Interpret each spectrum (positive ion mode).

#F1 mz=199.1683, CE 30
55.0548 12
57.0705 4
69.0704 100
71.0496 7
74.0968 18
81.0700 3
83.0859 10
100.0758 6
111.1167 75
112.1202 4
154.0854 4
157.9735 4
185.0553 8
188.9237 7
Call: Fragments: 111.1167 C8H15+, 83.0859 C6H11+, 69.0704 C5H9+, 55.0548 C4H7+. Likely formula C12H22O2 ([M+H]+, ion C12H23O2+). (p = 0.88). It comes off at 7.6 min.

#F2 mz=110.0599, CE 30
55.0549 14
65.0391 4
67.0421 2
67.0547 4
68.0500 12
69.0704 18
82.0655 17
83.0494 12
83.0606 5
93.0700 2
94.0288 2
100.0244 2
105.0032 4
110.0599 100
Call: Precursor loses HCN to 83.0494, CO to 82.0655, C2H2O to 68.0500, HNCO to 67.0547. Likely formula C6H7NO ([M+H]+, ion C6H8NO+). (p = 0.72). It comes off at 7.6 min.

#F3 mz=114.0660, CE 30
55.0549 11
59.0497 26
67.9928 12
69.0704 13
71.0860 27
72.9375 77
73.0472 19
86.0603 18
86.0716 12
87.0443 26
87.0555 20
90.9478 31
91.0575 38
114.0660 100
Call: Ion formula probably C4H8N3O+. The call may need more than this one scan. The spectrum may be mixed. It comes off at 7.6 min.

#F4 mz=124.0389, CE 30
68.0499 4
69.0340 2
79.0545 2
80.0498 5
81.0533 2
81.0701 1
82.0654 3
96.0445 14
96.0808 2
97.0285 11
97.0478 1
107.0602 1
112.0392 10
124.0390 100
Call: Precursor loses HCN to 97.0285, CO to 96.0445, CO2 to 80.0498. Peaks explained: 97.0285 C5H5O2+, 96.0445 C5H6NO+, 80.0498 C5H6N+, 68.0499 C4H6N+. Ion formula probably C6H6NO2+. (p = 0.61). It comes off at 7.6 min.

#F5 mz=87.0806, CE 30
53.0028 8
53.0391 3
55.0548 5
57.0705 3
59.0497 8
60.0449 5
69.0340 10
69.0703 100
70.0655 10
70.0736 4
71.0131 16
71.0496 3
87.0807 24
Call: Precursor loses H2O to 69.0703. Assigned ions: 69.0703 C5H9+, 59.0497 C3H7O+, 55.0548 C4H7+. Likely formula C5H10O ([M+H]+, ion C5H11O+). (p = 0.76). It comes off at 7.6 min.
Possible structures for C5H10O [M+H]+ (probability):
- Pentanal, CCCCC=O, p=0.30
- Cyclopentanol, OC1CCCC1, p=0.09
- Tetrahydropyran, C1CCOCC1, p=0.09
- 2-Methyltetrahydrofuran, CC1CCCO1, p=0.04
- something else, p=0.48

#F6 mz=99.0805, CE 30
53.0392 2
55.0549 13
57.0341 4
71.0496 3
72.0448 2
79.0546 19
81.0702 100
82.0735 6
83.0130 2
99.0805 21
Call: Precursor loses H2O to 81.0702. Likely formula C6H10O ([M+H]+, ion C6H11O+). (p = 0.79). It comes off at 7.6 min.
Possible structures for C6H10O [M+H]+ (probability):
- Cyclohexanone, O=C1CCCCC1, p=0.25
- 3-methylcyclopentanone, CC1CCC(=O)C1, p=0.08
- 4-hexen-3-one, CC=CC(=O)CC, p=0.07
- something else, p=0.60

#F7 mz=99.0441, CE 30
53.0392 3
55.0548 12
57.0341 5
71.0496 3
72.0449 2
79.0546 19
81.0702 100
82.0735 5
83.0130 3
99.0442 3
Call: Likely formula C5H6O2 ([M+H]+, ion C5H7O2+). Much of the strong signal is not assigned to this ion. The spectrum may be mixed. It comes off at 7.7 min.

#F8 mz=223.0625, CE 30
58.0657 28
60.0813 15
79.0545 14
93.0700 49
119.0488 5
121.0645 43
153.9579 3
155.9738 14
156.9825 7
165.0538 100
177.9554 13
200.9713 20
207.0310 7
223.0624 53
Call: By mass alone: 121.0645 C8H9O+, 93.0700 C7H9+, 79.0545 C6H7+. It comes off at 7.7 min.

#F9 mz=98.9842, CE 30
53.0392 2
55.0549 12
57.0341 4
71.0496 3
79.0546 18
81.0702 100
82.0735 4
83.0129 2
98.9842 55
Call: Not annotated. The spectrum may be mixed. It comes off at 7.7 min.

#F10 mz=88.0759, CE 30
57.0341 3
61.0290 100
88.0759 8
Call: Ion formula probably C4H10NO+. Much of the strong signal is not assigned to this ion. It comes off at 7.7 min.

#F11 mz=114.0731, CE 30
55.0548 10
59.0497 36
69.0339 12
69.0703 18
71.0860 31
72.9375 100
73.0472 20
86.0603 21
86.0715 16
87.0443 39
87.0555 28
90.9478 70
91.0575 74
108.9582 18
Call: No annotation. The spectrum may be mixed. It comes off at 7.7 min.

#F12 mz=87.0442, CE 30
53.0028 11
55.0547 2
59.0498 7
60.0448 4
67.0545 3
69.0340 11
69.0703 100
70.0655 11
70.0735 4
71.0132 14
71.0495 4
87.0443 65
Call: By mass alone: 71.0132 C3H3O2+, 69.0340 C4H5O+. The spectrum may be mixed. It comes off at 7.7 min.

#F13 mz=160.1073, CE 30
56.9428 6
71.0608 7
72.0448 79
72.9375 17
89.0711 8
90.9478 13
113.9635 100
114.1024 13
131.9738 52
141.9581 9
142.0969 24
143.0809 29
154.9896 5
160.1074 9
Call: Ion formula probably C6H14N3O2+. The spectrum may be mixed. It comes off at 7.8 min.

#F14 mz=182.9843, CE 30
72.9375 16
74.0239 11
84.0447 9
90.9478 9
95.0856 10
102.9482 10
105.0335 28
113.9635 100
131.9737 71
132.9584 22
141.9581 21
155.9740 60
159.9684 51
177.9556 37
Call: Precursor loses HCN to 155.9740. It comes off at 7.8 min.

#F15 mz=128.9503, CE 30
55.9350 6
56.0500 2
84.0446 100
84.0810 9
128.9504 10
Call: No annotation. The spectrum may be mixed. It comes off at 7.8 min.

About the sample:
Source: Homo sapiens
Genotype: SIRT3 knockdown (shSIRT3)
Strain: RKO
Time: 72 h pyruvate deprivation
Method: positive mode, HSS T3 reversed phase
Material: colorectal cancer cells
Treatment: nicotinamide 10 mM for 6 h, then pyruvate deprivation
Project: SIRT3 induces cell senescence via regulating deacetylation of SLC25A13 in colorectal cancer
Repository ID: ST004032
